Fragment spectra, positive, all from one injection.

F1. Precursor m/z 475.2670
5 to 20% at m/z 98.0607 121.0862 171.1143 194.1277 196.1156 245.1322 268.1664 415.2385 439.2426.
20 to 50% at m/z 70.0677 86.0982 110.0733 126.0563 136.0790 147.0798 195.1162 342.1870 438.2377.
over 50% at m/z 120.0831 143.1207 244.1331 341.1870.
Fragments with one fitting formula: 86.0982 C5H12N+. No confident formula. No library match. Retention 3.7 min.

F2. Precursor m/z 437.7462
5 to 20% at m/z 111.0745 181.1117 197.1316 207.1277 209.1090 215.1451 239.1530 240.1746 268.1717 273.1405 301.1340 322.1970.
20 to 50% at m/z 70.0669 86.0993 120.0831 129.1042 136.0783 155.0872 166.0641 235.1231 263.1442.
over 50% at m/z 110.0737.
Fragments with one fitting formula: 155.0872 C12H11+, 129.1042 C6H13N2O+, 70.0669 C4H8N+. No confident formula. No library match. Retention 3.7 min.

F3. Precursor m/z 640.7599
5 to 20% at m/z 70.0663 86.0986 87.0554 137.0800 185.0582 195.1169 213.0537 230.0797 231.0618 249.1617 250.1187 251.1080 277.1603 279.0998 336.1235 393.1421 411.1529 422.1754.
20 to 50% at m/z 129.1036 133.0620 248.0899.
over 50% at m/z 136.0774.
Fragments with one fitting formula: 87.0554 C3H7N2O+, 70.0663 C4H8N+. No confident formula. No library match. Retention 3.3 min.

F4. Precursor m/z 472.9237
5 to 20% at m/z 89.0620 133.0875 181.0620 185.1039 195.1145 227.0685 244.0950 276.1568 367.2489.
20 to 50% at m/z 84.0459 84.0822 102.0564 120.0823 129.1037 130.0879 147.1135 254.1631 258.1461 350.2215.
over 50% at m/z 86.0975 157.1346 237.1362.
Fragments with one fitting formula: 120.0823 C8H10N+, 102.0564 C4H8NO2+, 86.0975 C5H12N+, 84.0822 C5H10N+, 84.0459 C4H6NO+. No confident formula. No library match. Retention 3.3 min.

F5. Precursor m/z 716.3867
20 to 50% at m/z 157.0989 [C7H13N2O2+] 296.1262 383.2684 401.1702 411.2635 468.2481 478.2322 497.2461 501.3132 609.3268 [C28H45N6O9+] 628.3415 716.3846 [C31H54N7O12+ precursor].
over 50% at m/z 167.0829 [C8H11N2O2+] 185.0941 [C8H13N2O3+] 280.1676 [C14H22N3O3+] 298.1783 365.1479 383.1583 496.2428 500.3111 514.2537 627.3369 [C28H47N6O10+ loss of C3H7NO2].
C31H54N7O12+; most likely C31H53N7O12 as [M+H]+. No structure assigned. Estimated probability 0.82. Retention 3.4 min.

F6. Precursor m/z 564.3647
5 to 20% at m/z 70.0669 102.0567 120.0827 147.0789 233.1314 240.1010 280.1374 [C18H18NO2+] 337.1540 355.1659.
20 to 50% at m/z 129.0684 129.1037 136.0776 177.1135 [C8H17O4+] 183.1519 211.1483 [C16H19+] 226.1210 258.1113 374.2142 547.3342 [C24H51O13+ loss of NH3].
over 50% at m/z 89.0620 133.0885 279.1376 [C19H19O2+].
The ion is C24H54NO13+. A better scan would help confirm this. Estimated probability 0.96. Retention 3.5 min.

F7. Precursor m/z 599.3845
up to 5% at m/z 86.0975 [C5H12N+] 184.1557 216.1450 385.2480 [C18H33N4O5+].
5 to 20% at m/z 70.0674 188.1515 189.1264 [C8H17N2O3+] 212.1508 287.1839 314.2107 [C15H28N3O4+].
20 to 50% at m/z 183.1524 211.1479 [C16H19+].
over 50% at m/z 187.1470 [C9H19N2O2+] 215.1421 [C10H19N2O3+] 286.1805.
C28H51N6O8+; most likely C28H50N6O8 as [M+H]+. No structure assigned. Class: Polypeptides. Estimated probability 0.82. Retention 3.7 min.

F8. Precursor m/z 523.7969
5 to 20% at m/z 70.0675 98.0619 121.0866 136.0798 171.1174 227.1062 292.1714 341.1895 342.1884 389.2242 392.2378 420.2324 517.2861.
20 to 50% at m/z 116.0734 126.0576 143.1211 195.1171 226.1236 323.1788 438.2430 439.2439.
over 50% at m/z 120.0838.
Fragments with one fitting formula: 98.0619 C5H8NO+. No confident formula. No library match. Retention 3.8 min.

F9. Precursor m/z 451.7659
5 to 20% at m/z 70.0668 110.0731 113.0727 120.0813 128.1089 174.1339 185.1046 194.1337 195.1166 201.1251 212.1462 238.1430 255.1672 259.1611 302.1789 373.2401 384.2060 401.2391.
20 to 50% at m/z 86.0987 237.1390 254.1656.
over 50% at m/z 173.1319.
Fragments with one fitting formula: 128.1089 C7H14NO+, 113.0727 C5H9N2O+, 70.0668 C4H8N+. No confident formula. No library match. Retention 3.7 min.

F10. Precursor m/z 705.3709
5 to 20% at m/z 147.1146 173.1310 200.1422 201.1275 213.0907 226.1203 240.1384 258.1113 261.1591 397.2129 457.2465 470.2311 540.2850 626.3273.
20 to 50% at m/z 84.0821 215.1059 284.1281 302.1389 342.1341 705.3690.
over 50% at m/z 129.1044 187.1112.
Fragments with one fitting formula: 129.1044 C6H13N2O+, 84.0821 C5H10N+. No confident formula. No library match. Retention 3.6 min.

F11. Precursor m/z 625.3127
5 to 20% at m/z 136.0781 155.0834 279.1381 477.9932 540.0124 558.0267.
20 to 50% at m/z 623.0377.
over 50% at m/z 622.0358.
Ion formula probably C29H45N4O11+. A better scan would help confirm this. Much of the strong signal is not assigned to this ion. Retention 3.6 min.

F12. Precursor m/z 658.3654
5 to 20% at m/z 70.0665 [C4H8N+] 126.0552 [C6H8NO2+] 129.1039 [C6H13N2O+] 195.1142 [C10H15N2O2+] 226.1228 324.2048 330.1849 338.7054 368.2047 372.7310 387.2295 387.7326 435.7562 453.2967 481.2911 [C25H41N2O7+] 519.3033 544.2784 [C27H38N5O7+].
20 to 50% at m/z 280.1391 338.2012 386.7284 435.2565.
over 50% at m/z 279.1362.
Ion formula probably C32H48N7O8+. Estimated probability 0.67. Retention 3.4 min.

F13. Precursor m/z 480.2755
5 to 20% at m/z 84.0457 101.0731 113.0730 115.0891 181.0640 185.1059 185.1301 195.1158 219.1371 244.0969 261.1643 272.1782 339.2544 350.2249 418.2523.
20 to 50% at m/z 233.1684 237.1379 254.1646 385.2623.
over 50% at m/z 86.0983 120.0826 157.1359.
Fragments with one fitting formula: 157.1359 C8H17N2O+, 120.0826 C8H10N+, 113.0730 C5H9N2O+, 86.0983 C5H12N+, 84.0457 C4H6NO+. No confident formula. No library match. Retention 3.6 min.

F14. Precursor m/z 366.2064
5 to 20% at m/z 87.0577 128.1087 [C7H14NO+] 166.0881 [C9H12NO2+] 174.1333.
20 to 50% at m/z 86.0979 [C5H12N+] 120.0825 [C8H10N+].
over 50% at m/z 173.1307 [C8H17N2O2+].
[M+H]+ of C18H27N3O5; a weak lead is Ser-Leu-Phe, CC(C)CC(NC(=O)C(N)CO)C(=O)NC(Cc1ccccc1)C(=O)O or something close to it. Class: Polypeptides. Estimated probability 0.53. Retention 3.5 min.
Possible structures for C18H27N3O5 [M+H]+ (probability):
Ser-Leu-Phe, CC(C)CC(NC(=O)C(N)CO)C(=O)NC(Cc1ccccc1)C(=O)O, p=26%
Ser-Ile-Phe, CCC(C)C(NC(=O)C(N)CO)C(=O)NC(Cc1ccccc1)C(=O)O, p=7%
something else, p=67%

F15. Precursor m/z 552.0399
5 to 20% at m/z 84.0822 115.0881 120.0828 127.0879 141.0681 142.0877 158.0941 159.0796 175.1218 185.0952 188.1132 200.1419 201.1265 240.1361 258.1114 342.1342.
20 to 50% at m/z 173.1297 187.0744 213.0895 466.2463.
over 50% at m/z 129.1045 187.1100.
Fragments with one fitting formula: 129.1045 C6H13N2O+, 120.0828 C8H10N+, 115.0881 C5H11N2O+, 84.0822 C5H10N+. No confident formula. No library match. Retention 3.5 min.

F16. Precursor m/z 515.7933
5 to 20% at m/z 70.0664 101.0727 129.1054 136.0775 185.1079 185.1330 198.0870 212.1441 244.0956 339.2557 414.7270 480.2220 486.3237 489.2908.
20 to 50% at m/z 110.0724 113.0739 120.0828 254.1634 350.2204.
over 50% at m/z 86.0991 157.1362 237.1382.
Fragments with one fitting formula: 136.0775 C8H10NO+, 120.0828 C8H10N+, 101.0727 C4H9N2O+, 70.0664 C4H8N+. No confident formula. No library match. Retention 3.6 min.

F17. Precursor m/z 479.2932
5 to 20% at m/z 87.1014 121.0853 129.1039 [C6H13N2O+] 136.0790 143.1229 157.1358 [C8H17N2O+] 159.0975 167.1197 [C9H15N2O+] 199.1837 [C11H23N2O+] 219.1397 [C14H19O2+] 220.1388 234.1688 237.1370 244.1304 [C10H18N3O4+] 262.1702 348.2102 [C22H26N3O+].
20 to 50% at m/z 110.0726 [C5H8N3+] 235.1215 [C11H15N4O2+] 261.1619 [C15H21N2O2+].
over 50% at m/z 86.0985 120.0825 [C8H10N+] 233.1681 [C14H21N2O+].
C24H39N4O6+; most likely C24H38N4O6 as [M+H]+. No structure assigned. A better scan would help confirm this. Estimated probability 0.78. Retention 3.6 min.

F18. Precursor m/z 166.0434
5 to 20% at m/z 84.9621 117.0595 125.0151 [C7H6Cl+ loss of C2H3N] 132.0805 149.0159 [C9H6Cl+ loss of NH3] 150.0226 153.0163.
20 to 50% at m/z 115.0558 [C9H7+ loss of H2ClN] 166.0424 [C9H9ClN+ precursor].
over 50% at m/z 130.0662 [C9H8N+ loss of HCl] 131.0730.
Ion formula probably C9H9ClN+. Possibly formed in the source. Estimated probability 0.70. Retention 3.3 min.

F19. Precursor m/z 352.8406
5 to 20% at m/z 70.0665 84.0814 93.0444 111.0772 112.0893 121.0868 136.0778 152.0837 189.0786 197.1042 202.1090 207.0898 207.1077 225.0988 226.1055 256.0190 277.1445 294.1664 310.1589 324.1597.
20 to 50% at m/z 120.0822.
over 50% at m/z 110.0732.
Fragments with one fitting formula: 136.0778 C8H10NO+, 120.0822 C8H10N+, 84.0814 C5H10N+, 70.0665 C4H8N+. No confident formula. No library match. Retention 3.4 min.

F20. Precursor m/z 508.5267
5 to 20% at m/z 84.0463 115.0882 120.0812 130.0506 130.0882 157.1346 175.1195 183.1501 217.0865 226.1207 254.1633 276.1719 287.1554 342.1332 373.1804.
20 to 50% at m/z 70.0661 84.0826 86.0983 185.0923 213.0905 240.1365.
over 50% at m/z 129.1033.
Fragments with one fitting formula: 130.0882 C6H12NO2+, 130.0506 C5H8NO3+, 115.0882 C5H11N2O+, 86.0983 C5H12N+, 84.0826 C5H10N+, 84.0463 C4H6NO+, 70.0661 C4H8N+. Ranked ion formulas (unconfirmed): C32H66N3O+ (56% of fragment height). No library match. Retention 3.4 min.

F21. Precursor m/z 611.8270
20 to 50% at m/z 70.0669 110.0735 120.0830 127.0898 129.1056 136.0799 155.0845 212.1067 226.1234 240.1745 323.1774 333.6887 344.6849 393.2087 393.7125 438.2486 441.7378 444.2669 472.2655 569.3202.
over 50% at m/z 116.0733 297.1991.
Fragments with one fitting formula: 70.0669 C4H8N+. No confident formula. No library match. Retention 3.8 min.

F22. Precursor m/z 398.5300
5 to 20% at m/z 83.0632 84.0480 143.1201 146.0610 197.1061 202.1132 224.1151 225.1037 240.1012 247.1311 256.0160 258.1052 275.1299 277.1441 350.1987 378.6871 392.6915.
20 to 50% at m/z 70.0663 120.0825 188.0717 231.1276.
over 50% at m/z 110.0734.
Fragments with one fitting formula: 143.1201 C7H15N2O+, 120.0825 C8H10N+, 70.0663 C4H8N+. No confident formula. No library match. Retention 3.7 min.

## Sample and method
Organism or sample type: Homo sapiens
Mass spectrometer: maXis
Preparation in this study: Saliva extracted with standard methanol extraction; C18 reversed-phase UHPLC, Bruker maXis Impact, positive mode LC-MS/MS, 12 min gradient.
Treatment: before tooth brushing
Material: saliva
Extract: methanol
Time: time point 1
Data set: SEED - Saliva Metabolomics
